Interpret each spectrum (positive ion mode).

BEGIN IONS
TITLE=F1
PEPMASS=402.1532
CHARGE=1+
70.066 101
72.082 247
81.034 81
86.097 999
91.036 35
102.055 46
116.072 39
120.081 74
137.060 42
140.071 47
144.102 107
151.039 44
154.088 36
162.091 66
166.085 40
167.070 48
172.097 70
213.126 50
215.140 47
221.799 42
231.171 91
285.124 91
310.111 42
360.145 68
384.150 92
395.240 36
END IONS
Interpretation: By mass alone: 172.097 C8H14NO3+, 144.102 C7H14NO2+, 120.081 C8H10N+, 86.097 C5H12N+, 81.034 C5H5O+, 72.082 C4H10N+, 70.066 C4H8N+. Possible markers: 86.097 (leucine or isoleucine immonium). No formula scored well. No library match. Elutes at 571 s.

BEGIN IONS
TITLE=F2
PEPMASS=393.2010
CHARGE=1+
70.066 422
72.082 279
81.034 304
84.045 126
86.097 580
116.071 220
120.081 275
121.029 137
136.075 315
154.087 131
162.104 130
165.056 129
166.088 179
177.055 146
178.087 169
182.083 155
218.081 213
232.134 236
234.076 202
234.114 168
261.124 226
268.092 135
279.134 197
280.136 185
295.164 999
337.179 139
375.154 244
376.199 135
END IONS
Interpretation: By mass alone: 154.087 C8H12NO2+, 120.081 C8H10N+, 116.071 C5H10NO2+, 86.097 C5H12N+, 84.045 C4H6NO+, 81.034 C5H5O+, 72.082 C4H10N+, 70.066 C4H8N+. Possible markers: 120.081 (phenylalanine immonium), 86.097 (leucine or isoleucine immonium), 70.066 (proline immonium). No formula scored well. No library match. Elutes at 571 s.

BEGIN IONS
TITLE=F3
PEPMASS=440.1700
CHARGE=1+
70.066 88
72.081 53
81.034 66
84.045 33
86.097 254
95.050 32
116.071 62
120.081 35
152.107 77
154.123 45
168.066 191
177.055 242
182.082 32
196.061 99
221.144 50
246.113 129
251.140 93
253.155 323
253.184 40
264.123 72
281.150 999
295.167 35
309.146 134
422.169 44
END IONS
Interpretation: By mass alone: 168.066 C8H10NO3+, 152.107 C9H14NO+, 116.071 C5H10NO2+, 86.097 C5H12N+, 81.034 C5H5O+, 72.081 C4H10N+, 70.066 C4H8N+. Possible markers: 86.097 (leucine or isoleucine immonium). No formula scored well. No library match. Elutes at 571 s.

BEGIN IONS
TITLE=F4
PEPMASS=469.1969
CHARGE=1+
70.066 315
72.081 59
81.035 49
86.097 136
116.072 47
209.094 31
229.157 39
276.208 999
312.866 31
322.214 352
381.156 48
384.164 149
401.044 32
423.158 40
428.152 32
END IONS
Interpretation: By mass alone: 86.097 C5H12N+, 72.081 C4H10N+. No formula scored well. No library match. Elutes at 571 s.

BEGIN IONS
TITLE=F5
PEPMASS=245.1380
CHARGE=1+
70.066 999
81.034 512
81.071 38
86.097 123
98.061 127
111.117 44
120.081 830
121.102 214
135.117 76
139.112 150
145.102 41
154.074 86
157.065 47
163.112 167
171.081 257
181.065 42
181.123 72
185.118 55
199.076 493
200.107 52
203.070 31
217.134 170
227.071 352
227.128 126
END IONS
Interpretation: Precursor loses H2O to 227.128. By mass alone: 139.112 C9H15O+, 135.117 C10H15+, 121.102 C9H13+, 120.081 C8H10N+, 98.061 C5H8NO+, 86.097 C5H12N+, 81.034 C5H5O+, 70.066 C4H8N+. Possible markers: 120.081 (phenylalanine immonium), 70.066 (proline immonium). No formula scored well. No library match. Elutes at 571 s.

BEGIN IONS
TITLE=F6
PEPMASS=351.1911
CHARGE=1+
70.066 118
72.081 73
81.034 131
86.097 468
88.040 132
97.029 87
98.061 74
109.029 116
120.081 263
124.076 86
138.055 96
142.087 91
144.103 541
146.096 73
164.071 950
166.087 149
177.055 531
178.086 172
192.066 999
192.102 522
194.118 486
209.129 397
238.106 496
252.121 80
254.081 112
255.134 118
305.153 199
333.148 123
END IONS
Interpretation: Ion formula probably C18H27N2O5+. Elutes at 571 s.
Annotated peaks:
255.134 C12H19N2O4+
209.129 C11H17N2O2+
194.118 C11H16NO2+
192.102 C11H14NO2+
192.066 C10H10NO3+
178.086 C10H12NO2+
177.055 C10H9O3+
166.087 C9H12NO2+
164.071 C9H10NO2+
144.103 C7H14NO2+
142.087 C7H12NO2+
138.055 C7H8NO2+
124.076 C7H10NO+
120.081 C8H10N+
109.029 C6H5O2+
98.061 C5H8NO+
97.029 C5H5O2+
88.040 C3H6NO2+
86.097 C5H12N+
81.034 C5H5O+
72.081 C4H10N+
70.066 C4H8N+

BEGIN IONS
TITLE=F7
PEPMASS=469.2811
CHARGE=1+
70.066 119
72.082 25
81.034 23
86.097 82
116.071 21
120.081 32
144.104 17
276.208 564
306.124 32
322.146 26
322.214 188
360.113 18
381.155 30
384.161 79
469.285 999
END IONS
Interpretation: By mass alone: 120.081 C8H10N+, 86.097 C5H12N+, 70.066 C4H8N+. Possible markers: 70.066 (proline immonium). Formula candidates: C26H37N4O4+ (70% of fragment height). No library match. Elutes at 571 s.

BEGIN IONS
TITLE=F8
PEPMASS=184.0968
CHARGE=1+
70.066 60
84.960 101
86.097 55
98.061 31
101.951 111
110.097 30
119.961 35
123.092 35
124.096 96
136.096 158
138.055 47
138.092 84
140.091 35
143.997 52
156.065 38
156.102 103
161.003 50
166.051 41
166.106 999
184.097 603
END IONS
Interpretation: Composition C9H14NO3+; not identified further. Another ion of the same compound would help confirm this. Elutes at 571 s.

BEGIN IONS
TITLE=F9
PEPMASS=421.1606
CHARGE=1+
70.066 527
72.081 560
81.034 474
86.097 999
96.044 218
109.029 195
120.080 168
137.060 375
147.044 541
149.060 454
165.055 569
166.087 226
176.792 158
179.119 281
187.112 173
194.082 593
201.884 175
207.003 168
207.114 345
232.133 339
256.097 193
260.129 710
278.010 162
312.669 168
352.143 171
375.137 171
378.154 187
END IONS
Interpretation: By mass alone: 166.087 C9H12NO2+, 109.029 C6H5O2+, 96.044 C5H6NO+, 86.097 C5H12N+, 81.034 C5H5O+, 72.081 C4H10N+, 70.066 C4H8N+. Possible markers: 86.097 (leucine or isoleucine immonium), 70.066 (proline immonium). No formula scored well. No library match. Elutes at 571 s.

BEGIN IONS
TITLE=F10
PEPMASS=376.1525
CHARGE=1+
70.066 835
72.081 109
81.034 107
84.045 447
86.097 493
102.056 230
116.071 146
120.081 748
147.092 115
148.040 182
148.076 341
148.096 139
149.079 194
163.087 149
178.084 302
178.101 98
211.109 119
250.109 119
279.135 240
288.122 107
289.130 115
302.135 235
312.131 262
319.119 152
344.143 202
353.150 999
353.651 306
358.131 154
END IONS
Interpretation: By mass alone: 163.087 C9H11N2O+, 147.092 C9H11N2+, 120.081 C8H10N+, 116.071 C5H10NO2+, 102.056 C4H8NO2+, 86.097 C5H12N+, 84.045 C4H6NO+, 81.034 C5H5O+, 72.081 C4H10N+, 70.066 C4H8N+. Possible markers: 120.081 (phenylalanine immonium), 86.097 (leucine or isoleucine immonium), 84.045 (glutamate or glutamine fragment). No formula scored well. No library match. Elutes at 571 s.

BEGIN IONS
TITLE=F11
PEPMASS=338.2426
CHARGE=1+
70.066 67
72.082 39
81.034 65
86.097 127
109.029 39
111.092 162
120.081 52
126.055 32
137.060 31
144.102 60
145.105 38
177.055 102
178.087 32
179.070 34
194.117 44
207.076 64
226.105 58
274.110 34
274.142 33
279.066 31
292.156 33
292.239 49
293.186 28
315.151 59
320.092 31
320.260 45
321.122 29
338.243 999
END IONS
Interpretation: Ion formula probably C18H32N3O3+. Elutes at 571 s.
Annotated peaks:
338.243 precursor
292.239 C17H30N3O+
179.070 C10H11O3+
178.087 C10H12NO2+
177.055 C10H9O3+
144.102 C7H14NO2+
137.060 C8H9O2+
126.055 C6H8NO2+
120.081 C8H10N+
111.092 C6H11N2+
109.029 C6H5O2+
86.097 C5H12N+
81.034 C5H5O+
72.082 C4H10N+
70.066 C4H8N+

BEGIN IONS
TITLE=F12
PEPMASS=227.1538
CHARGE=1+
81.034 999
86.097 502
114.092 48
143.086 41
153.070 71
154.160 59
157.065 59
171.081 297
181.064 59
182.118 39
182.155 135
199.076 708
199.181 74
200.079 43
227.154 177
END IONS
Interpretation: By mass alone: 154.160 C10H20N+, 86.097 C5H12N+. Possible markers: 86.097 (leucine or isoleucine immonium). No formula scored well. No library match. Elutes at 572 s.

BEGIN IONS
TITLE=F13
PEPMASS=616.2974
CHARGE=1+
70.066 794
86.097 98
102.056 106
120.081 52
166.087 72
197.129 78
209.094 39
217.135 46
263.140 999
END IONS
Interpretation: Ion formula probably C30H42N5O9+. Elutes at 572 s.
Annotated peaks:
263.140 C14H19N2O3+
217.135 C13H17N2O+
197.129 C10H17N2O2+
166.087 C9H12NO2+
120.081 C8H10N+
102.056 C4H8NO2+
86.097 C5H12N+
70.066 C4H8N+

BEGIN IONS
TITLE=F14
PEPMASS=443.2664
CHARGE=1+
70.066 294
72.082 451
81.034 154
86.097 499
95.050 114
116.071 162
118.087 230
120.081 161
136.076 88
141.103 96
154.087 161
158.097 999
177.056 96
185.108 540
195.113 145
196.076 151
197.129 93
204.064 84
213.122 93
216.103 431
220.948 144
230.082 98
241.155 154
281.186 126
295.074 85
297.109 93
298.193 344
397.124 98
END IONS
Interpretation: By mass alone: 158.097 C11H12N+, 154.087 C8H12NO2+, 141.103 C7H13N2O+, 136.076 C8H10NO+, 120.081 C8H10N+, 118.087 C5H12NO2+, 116.071 C5H10NO2+, 95.050 C6H7O+, 86.097 C5H12N+, 81.034 C5H5O+, 72.082 C4H10N+, 70.066 C4H8N+. Possible markers: 120.081 (phenylalanine immonium), 86.097 (leucine or isoleucine immonium), 70.066 (proline immonium). No formula scored well. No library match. Elutes at 572 s.

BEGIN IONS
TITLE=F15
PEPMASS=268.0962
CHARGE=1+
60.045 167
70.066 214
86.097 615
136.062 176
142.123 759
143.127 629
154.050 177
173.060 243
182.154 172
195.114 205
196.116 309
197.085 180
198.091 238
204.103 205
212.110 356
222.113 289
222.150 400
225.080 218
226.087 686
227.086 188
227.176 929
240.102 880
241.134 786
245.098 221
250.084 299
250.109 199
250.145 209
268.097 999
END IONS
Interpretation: Ion formula probably C16H14NO3+. This spectrum alone may not be enough to confirm it. Elutes at 572 s.

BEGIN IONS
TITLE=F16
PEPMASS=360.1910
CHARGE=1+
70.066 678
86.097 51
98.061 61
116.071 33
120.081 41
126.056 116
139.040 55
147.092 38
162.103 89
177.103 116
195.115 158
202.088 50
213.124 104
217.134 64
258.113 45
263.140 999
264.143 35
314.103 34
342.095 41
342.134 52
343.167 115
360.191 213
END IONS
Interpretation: Tentatively Pro-Pro-Phe, O=C(O)C(Cc1ccccc1)NC(=O)C1CCCN1C(=O)C1CCCN1 or a related isomer (C19H25N3O4, [M+H]+). Class: Polypeptides. Elutes at 572 s.
Annotated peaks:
360.191 precursor
343.167 C19H23N2O4+
263.140 C14H19N2O3+
258.113 C15H16NO3+
217.134 C13H17N2O+
213.124 C10H17N2O3+
202.088 C12H12NO2+
177.103 C10H13N2O+
162.103 C9H12N3+
139.040 C7H7O3+
126.056 C6H8NO2+
120.081 C8H10N+
98.061 C5H8NO+
86.097 C5H12N+
70.066 C4H8N+
Structure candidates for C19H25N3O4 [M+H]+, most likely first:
Pro-Pro-Phe, O=C(O)C(Cc1ccccc1)NC(=O)C1CCCN1C(=O)C1CCCN1, p=0.23
something else, p=0.77

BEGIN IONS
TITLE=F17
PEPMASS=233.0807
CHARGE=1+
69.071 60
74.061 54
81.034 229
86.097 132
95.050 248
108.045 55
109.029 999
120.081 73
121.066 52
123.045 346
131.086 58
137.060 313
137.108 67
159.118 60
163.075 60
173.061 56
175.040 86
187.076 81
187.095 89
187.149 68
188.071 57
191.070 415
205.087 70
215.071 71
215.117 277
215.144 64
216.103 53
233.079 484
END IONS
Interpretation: Precursor loses C2H2O to 191.070. By mass alone: 131.086 C10H11+, 123.045 C7H7O2+, 121.066 C8H9O+, 109.029 C6H5O2+, 108.045 C6H6NO+, 95.050 C6H7O+, 86.097 C5H12N+, 81.034 C5H5O+, 74.061 C3H8NO+, 69.071 C5H9+. No formula scored well. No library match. Elutes at 573 s.

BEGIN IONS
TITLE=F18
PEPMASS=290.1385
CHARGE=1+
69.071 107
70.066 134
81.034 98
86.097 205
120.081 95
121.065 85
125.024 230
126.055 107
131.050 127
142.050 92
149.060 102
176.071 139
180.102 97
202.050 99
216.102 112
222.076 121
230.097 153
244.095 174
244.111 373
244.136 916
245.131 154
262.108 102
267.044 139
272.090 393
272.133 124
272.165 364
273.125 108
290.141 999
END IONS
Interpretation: Composition C16H20NO4+; not identified further. Elutes at 573 s.

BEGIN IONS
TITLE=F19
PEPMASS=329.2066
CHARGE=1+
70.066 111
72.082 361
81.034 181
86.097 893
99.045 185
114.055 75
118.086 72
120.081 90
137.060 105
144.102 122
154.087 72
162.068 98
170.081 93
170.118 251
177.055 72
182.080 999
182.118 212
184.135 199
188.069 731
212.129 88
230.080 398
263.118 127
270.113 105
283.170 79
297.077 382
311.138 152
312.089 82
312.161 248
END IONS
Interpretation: Likely formula C16H28N2O5 ([M+H]+, ion C16H29N2O5+). Elutes at 573 s.
Annotated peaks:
212.129 C11H18NO3+
184.135 C10H18NO2+
182.118 C10H16NO2+
177.055 C10H9O3+
170.118 C9H16NO2+
154.087 C8H12NO2+
144.102 C7H14NO2+
137.060 C8H9O2+
120.081 C8H10N+
118.086 C5H12NO2+
114.055 C5H8NO2+
99.045 C5H7O2+
86.097 C5H12N+
81.034 C5H5O+
72.082 C4H10N+
70.066 C4H8N+

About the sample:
Source given for the study: cereal vinegar sediment (food)
Mass spectrometer: Q Exactive HF-X
Sample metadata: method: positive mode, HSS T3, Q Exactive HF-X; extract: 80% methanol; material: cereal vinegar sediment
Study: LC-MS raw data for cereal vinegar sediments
Keywords: cereal vinegar sediment, LC-MS
